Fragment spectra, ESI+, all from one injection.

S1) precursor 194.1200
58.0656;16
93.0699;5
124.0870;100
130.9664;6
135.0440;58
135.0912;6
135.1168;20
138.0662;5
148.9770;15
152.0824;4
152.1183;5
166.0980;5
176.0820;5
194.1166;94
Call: Ion C11H16NO2+, likely [M+H]+ of C11H15NO2; structure open. RT = 346 s

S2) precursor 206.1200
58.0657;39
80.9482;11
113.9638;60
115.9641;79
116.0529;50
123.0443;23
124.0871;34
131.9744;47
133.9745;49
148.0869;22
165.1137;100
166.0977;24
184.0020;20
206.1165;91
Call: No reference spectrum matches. No formula scored well. RT = 346 s

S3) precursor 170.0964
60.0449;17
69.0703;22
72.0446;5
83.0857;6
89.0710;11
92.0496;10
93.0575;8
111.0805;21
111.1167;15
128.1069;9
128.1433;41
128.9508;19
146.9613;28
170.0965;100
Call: Composition C12H12N+; not identified further. RT = 347 s

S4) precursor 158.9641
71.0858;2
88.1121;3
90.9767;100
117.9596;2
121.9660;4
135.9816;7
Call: Reads as inorganic or metal-containing ion. RT = 348 s

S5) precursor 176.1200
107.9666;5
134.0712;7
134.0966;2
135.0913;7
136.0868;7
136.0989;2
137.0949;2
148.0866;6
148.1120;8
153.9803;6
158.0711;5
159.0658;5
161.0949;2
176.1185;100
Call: Composition C10H14N3+; not identified further. RT = 348 s

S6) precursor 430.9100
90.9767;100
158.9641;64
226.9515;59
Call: Reads as inorganic or metal-containing ion. RT = 349 s

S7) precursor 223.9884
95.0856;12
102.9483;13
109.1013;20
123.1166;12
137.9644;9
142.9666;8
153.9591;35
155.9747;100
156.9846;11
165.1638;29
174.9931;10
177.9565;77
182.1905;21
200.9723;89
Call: Reads as inorganic or metal-containing ion. RT = 349 s

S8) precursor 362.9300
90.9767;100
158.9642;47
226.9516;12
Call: Probably not a sample metabolite as such: salt cluster ion, C2H9O10SNa6+. RT = 349 s

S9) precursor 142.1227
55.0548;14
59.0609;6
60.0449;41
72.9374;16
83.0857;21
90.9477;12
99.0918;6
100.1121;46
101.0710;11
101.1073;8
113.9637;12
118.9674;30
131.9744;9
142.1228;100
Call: Ion C8H16NO+, likely [M+H]+ of C8H15NO; structure open. RT = 349 s

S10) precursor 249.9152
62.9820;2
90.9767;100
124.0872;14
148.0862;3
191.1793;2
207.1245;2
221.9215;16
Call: Reads as inorganic or metal-containing ion. RT = 350 s

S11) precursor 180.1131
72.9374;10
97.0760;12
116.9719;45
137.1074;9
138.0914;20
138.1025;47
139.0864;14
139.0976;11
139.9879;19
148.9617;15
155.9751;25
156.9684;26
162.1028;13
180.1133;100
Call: Best ion formula, uncertain: C9H14N3O+. RT = 350 s

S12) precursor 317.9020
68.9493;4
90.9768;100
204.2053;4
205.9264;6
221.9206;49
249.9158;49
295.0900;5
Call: Reads as inorganic or metal-containing ion. RT = 350 s

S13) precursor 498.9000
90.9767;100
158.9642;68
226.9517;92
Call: Probably not a sample metabolite as such: salt cluster ion, C7H3O10F6Na6+. RT = 350 s

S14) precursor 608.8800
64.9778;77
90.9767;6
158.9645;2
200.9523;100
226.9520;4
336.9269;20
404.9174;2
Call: Reads as inorganic or metal-containing ion. RT = 350 s

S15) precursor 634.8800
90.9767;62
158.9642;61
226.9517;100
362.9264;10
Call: Reads as inorganic or metal-containing ion. RT = 351 s

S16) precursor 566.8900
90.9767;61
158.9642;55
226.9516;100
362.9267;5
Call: Reads as inorganic or metal-containing ion. RT = 351 s

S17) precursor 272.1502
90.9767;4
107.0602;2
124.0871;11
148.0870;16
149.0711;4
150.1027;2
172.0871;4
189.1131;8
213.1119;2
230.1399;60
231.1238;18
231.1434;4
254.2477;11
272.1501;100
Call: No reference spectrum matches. No formula scored well. Precursor loses C2H2O to 230.1399. RT = 352 s

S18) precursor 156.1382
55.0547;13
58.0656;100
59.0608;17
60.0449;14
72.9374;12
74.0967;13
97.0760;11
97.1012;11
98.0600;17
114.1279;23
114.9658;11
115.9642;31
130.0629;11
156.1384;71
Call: Ion C9H18NO+, likely [M+H]+ of C9H17NO; structure open. RT = 352 s.
Structure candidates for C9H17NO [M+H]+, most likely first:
35% Triacetonamine, CC1(C)CC(=O)CC(C)(C)N1
65% something else

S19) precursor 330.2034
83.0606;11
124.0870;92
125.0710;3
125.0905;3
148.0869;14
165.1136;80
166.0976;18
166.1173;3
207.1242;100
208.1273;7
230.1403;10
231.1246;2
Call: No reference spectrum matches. No formula scored well. RT = 352 s

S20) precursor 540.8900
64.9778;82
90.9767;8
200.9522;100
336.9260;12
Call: Reads as inorganic or metal-containing ion. RT = 353 s

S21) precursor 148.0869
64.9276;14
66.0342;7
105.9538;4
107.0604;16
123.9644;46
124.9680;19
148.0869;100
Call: Best ion formula, uncertain: C8H10N3+. May be an in-source fragment. RT = 354 s

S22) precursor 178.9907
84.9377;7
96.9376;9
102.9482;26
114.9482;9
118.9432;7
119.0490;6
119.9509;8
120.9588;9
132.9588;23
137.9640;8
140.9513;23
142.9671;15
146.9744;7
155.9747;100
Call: Reads as inorganic or metal-containing ion. RT = 354 s

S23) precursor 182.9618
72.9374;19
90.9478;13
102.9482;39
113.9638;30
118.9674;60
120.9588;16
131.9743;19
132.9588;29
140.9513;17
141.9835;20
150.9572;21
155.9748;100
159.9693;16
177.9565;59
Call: Reads as inorganic or metal-containing ion. RT = 355 s

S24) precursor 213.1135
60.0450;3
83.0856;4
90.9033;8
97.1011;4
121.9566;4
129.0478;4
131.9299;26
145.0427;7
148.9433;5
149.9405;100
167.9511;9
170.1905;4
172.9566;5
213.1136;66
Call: Reads as inorganic or metal-containing ion. RT = 355 s

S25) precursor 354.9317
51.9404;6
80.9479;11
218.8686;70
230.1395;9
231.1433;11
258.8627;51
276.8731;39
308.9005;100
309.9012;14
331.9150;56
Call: Reads as inorganic or metal-containing ion. RT = 356 s

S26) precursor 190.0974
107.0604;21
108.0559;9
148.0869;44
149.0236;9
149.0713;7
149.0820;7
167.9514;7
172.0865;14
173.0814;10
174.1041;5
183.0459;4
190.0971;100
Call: Ion C10H12N3O+, likely [M+H]+ of C10H11N3O; structure open. RT = 357 s.
Structure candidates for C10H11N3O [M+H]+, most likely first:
10% Cc1cc(C)n2c(=O)cc(C)nc2n1 (in silico)
90% something else

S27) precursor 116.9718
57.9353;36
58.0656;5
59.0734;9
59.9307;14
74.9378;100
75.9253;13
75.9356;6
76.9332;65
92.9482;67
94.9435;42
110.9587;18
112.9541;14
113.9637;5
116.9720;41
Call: Reads as inorganic or metal-containing ion. RT = 357 s

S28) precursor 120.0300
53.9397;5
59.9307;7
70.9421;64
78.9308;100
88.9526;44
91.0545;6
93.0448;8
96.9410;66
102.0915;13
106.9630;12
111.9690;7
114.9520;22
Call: Reads as inorganic or metal-containing ion. RT = 357 s

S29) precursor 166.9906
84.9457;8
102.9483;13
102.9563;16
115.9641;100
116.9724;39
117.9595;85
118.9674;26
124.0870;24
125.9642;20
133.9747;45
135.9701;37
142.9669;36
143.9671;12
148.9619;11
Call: Reads as inorganic or metal-containing ion. RT = 360 s

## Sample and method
Acquired on: Q Exactive
Run type: blank
Method: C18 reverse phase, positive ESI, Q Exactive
Data set: ONR Primary Bile acids
Repository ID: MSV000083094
